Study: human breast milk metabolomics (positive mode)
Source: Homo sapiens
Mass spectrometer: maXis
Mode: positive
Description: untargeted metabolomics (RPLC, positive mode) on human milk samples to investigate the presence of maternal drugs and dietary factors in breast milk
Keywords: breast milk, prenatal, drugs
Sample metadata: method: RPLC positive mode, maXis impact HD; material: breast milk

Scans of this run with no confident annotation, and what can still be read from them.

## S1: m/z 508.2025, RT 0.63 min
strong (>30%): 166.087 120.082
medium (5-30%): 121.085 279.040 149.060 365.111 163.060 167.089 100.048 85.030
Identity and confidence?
Small ions: 120.082 C8H10N+, 85.030 C4H5O2+. Commonly read as 120.082 (phenylalanine immonium), though other structures fit.

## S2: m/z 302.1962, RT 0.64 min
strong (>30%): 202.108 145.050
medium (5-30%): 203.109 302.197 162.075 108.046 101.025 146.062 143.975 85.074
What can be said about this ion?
Best ion formula, uncertain: C15H28NO5+. A better scan would help confirm this.
Ranked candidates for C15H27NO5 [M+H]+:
CC1(C)CC(O)CC(C)(C)N1CCOC(=O)CCC(=O)O (7%)
CC1(C)CC(O)CC(C)(C)N1CCOC(=O)CCOC=O (6%)
something else (87%)
Fragment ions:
108.046 = C6H6NO+
145.050 = C6H9O4+
146.062 = C9H8NO+
162.075 = C6H12NO4+
202.108 = C9H16NO4+
302.197 = precursor

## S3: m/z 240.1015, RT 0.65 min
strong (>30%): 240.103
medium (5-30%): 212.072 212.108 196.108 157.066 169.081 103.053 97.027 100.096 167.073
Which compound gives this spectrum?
Best ion formula, uncertain: C15H14NO2+. A better scan would help confirm this.

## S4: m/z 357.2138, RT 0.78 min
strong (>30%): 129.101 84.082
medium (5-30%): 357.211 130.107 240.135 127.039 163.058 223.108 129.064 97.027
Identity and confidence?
Best ion formula, uncertain: C16H29N4O5+. A better scan would help confirm this.
Fragment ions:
84.082 = C5H10N+
127.039 = C6H7O3+
129.101 = C6H13N2O+
223.108 = C11H15N2O3+
240.135 = C11H18N3O3+
357.211 = precursor

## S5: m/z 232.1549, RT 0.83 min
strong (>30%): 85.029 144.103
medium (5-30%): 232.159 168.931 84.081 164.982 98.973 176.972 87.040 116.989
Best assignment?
Best ion formula, uncertain: C11H22NO4+.
Fragment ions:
84.081 = C5H10N+
85.029 = C4H5O2+
144.103 = C7H14NO2+ loss of C4H8O2

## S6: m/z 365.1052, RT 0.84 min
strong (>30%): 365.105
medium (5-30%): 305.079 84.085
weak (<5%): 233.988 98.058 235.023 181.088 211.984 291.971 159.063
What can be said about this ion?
Best ion formula, uncertain: C12H22NaO11+. A better scan would help confirm this.

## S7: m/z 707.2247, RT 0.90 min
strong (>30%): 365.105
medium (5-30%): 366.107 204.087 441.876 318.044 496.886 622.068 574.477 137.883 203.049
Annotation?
Best ion formula, uncertain: C24H44NaO22+. A better scan would help confirm this.

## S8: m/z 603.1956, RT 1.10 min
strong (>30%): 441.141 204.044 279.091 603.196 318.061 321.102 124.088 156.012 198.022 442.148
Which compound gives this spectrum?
Tentatively Cc1cc(C)nc(NS(=O)(=O)c2ccc(NC3OC(CO)C(OC4OC(CO)C(O)C(O)C4O)C(O)C3O)cc2)n1 or a related isomer (C24H34N4O12S, [M+H]+). Likely class: Benzene and substituted derivatives.
Ranked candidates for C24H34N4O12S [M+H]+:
Cc1cc(C)nc(NS(=O)(=O)c2ccc(NC3OC(CO)C(OC4OC(CO)C(O)C(O)C4O)C(O)C3O)cc2)n1 (60%)
something else (40%)
Fragment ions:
124.088 = C6H10N3+
156.012 = C6H6NO2S+
198.022 = C8H8NO3S+
603.196 = precursor

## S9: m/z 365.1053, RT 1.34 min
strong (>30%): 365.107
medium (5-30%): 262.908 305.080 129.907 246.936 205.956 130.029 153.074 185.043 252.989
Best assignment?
Best ion formula, uncertain: C12H22NaO11+. A better scan would help confirm this. Much of the strong signal is not assigned to this ion.

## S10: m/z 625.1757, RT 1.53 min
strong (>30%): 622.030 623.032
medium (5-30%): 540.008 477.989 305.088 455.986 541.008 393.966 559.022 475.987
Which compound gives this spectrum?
Composition C28H33O16+; not identified further. Much of the strong signal is not assigned to this ion.

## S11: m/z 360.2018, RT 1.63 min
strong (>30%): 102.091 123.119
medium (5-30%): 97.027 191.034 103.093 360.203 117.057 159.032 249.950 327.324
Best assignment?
Small ions: 123.119 C9H15+.

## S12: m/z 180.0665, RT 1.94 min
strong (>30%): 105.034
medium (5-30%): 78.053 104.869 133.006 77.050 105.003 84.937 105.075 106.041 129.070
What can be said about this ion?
Composition C9H10NO3+; not identified further. A better scan would help confirm this.
Fragment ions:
105.034 = C7H5O+ loss of C2H5NO2

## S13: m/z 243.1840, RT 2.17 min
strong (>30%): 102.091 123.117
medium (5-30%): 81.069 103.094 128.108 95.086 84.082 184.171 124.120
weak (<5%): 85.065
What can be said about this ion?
Small ions: 95.086 C7H11+, 84.082 C5H10N+.

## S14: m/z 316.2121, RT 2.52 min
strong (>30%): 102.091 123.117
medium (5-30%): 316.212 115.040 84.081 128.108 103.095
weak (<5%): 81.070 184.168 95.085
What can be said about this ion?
C16H30NO5+; most likely C16H29NO5 as [M+H]+. No structure assigned.
Ranked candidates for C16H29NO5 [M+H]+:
COC(=O)CCC(=O)OCCN1C(C)(C)CC(O)CC1(C)C (11%)
CC1(C)CC(OC(=O)CCCC(=O)O)CC(C)(C)N1CCO (in silico) (3%)
COC(=O)CCC(=O)OC1CC(C)(C)N(CCO)C(C)(C)C1 (in silico) (3%)
something else (83%)
Fragment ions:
81.070 = C6H9+
84.081 = C5H10N+
102.091 = C5H12NO+
115.040 = C5H7O3+
123.117 = C9H15+
128.108 = C7H14NO+
316.212 = precursor

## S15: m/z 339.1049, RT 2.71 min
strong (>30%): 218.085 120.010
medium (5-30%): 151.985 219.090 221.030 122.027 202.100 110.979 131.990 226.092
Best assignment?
Best ion formula, uncertain: C12H23N2O5S2+. A better scan would help confirm this.
Ranked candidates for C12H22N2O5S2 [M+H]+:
CCCCCC(=O)NC(CSSCC(N)C(=O)O)C(=O)O (25%)
CCCCCC(=O)C(SSCC(N)C(=O)O)C(N)C(=O)O (3%)
something else (72%)
Fragment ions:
122.027 = C3H8NO2S+
151.985 = C3H6NO2S2+
218.085 = C9H16NO3S+
221.030 = C8H13O3S2+

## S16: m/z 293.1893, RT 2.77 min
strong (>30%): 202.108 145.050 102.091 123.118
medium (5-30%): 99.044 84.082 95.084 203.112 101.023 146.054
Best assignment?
Small ions: 123.118 C9H15+, 84.082 C5H10N+. Commonly read as 84.082 (lysine or pipecolate immonium), though other structures fit.

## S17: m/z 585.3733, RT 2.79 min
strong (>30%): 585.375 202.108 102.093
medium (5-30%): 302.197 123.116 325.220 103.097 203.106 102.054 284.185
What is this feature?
Best ion formula, uncertain: C30H53N2O9+.
Fragment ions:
102.054 = C4H8NO2+
102.093 = C5H12NO+
123.116 = C9H15+
202.108 = C9H16NO4+
203.106 = C13H15O2+
284.185 = C15H26NO4+
302.197 = C15H28NO5+
325.220 = C15H33O7+
585.375 = precursor

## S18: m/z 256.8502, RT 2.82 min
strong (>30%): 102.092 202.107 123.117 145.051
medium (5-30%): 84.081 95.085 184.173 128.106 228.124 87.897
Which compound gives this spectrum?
No confident match or formula.

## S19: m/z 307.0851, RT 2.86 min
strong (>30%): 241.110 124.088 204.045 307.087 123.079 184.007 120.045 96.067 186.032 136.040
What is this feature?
[M+H]+ of C13H14N4O3S; best candidate, uncertain: Cc1cc(C)nc(NS(=O)(=O)c2ccc(NC=O)cc2)n1.
Ranked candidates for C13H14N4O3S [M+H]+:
Cc1cc(C)nc(NS(=O)(=O)c2ccc(NC=O)cc2)n1 (70%)
something else (30%)
Fragment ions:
120.045 = C7H6NO+
124.088 = C6H10N3+
136.040 = C7H6NO2+
184.007 = C7H6NO3S+
204.045 = C6H10N3O3S+
241.110 = C13H13N4O+ loss of H2O2S
307.087 = precursor

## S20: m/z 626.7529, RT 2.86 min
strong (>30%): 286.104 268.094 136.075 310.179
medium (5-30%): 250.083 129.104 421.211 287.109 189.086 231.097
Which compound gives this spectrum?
Small ions: 129.104 C6H13N2O+.

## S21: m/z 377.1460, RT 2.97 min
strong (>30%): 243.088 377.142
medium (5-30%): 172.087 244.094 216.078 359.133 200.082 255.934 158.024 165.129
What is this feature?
[M+H]+ of C17H20N4O6, probably Riboflavin, Cc1cc2nc3c(=O)[nH]c(=O)nc-3n(CC(O)C(O)C(O)CO)c2cc1C.
Ranked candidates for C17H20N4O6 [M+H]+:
Riboflavin, Cc1cc2nc3c(=O)[nH]c(=O)nc-3n(CC(O)C(O)C(O)CO)c2cc1C (77%)
Cc1cc2nc3[nH]c(=O)n(CC(O)C(O)C(O)CO)c(=O)c3nc2cc1C (4%)
Cc1cc2nc(-c3nnco3)c(=O)n(CC(O)C(O)C(O)CO)c2cc1C (4%)
something else (15%)
Fragment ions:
165.129 = C11H17O+
172.087 = C10H10N3+
200.082 = C11H10N3O+
216.078 = C11H10N3O2+
244.094 = C9H14N3O5+
359.133 = C17H19N4O5+ loss of H2O

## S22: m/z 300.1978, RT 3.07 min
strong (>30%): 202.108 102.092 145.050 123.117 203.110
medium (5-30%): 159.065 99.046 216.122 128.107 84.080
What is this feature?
Reads as magnesium adduct ion (MgC12H31NO4Na+).

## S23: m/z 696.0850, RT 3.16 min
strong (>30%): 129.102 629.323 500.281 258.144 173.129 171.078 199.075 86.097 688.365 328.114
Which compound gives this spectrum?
Small ions: 86.097 C5H12N+. Commonly read as 86.097 (leucine or isoleucine immonium), though other structures fit.

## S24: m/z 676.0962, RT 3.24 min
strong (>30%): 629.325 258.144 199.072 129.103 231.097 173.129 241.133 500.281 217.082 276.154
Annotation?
No annotation.

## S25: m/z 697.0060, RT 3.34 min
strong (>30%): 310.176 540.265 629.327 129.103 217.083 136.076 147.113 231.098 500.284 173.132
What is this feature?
Unknown.

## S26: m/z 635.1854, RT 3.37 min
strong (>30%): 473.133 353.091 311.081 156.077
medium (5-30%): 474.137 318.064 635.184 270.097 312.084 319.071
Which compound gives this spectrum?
Likely COc1cc(NS(=O)(=O)c2ccc(NC3OC(CO)C(OC4OC(CO)C(O)C(O)C4O)C(O)C3O)cc2)nc(OC)n1 or a close isomer (C24H34N4O14S, [M+H]+).
Ranked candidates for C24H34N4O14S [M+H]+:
COc1cc(NS(=O)(=O)c2ccc(NC3OC(CO)C(OC4OC(CO)C(O)C(O)C4O)C(O)C3O)cc2)nc(OC)n1 (73%)
something else (27%)
Fragment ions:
156.077 = C6H10N3O2+
635.184 = precursor

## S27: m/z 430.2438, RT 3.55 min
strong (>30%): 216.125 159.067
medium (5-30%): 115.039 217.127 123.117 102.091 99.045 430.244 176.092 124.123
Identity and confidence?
[M+H]+ of C21H35NO8, probably COC(=O)CCC(=O)OCCN1C(C)(C)CC(OC(=O)CCC(=O)OC)CC1(C)C. Likely class: Carboxylic acids and derivatives.
Ranked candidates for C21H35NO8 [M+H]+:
COC(=O)CCC(=O)OCCN1C(C)(C)CC(OC(=O)CCC(=O)OC)CC1(C)C (77%)
something else (23%)
Fragment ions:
99.045 = C5H7O2+
102.091 = C5H12NO+
115.039 = C5H7O3+
123.117 = C9H15+
159.067 = C7H11O4+
176.092 = C7H14NO4+
216.125 = C10H18NO4+
430.244 = precursor

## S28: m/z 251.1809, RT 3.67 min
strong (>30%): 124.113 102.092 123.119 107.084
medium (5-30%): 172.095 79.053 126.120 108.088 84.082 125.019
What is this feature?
Not annotated.

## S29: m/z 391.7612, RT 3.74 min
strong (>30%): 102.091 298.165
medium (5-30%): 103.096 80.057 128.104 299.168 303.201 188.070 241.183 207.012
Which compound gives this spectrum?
Unknown.

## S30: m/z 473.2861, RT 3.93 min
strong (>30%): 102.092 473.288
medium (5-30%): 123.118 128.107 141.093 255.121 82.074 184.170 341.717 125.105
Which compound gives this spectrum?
Small ions: 141.093 C8H13O2+, 123.118 C9H15+. Tentative formulas, best first: C23H41N2O8+ (score 0.10, explains 66%).

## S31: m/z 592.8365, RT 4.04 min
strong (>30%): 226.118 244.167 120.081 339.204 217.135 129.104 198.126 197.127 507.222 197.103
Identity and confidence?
Small ions: 129.104 C6H13N2O+.

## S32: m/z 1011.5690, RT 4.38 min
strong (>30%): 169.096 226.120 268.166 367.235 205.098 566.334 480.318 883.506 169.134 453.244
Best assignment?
Unassigned.

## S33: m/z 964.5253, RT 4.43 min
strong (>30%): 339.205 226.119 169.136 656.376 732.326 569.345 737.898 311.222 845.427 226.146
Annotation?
No annotation.

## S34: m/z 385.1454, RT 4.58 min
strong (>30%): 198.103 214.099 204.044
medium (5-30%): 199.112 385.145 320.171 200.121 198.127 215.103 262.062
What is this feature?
Best ion formula, uncertain: C18H21N6O2S+. A better scan would help confirm this.
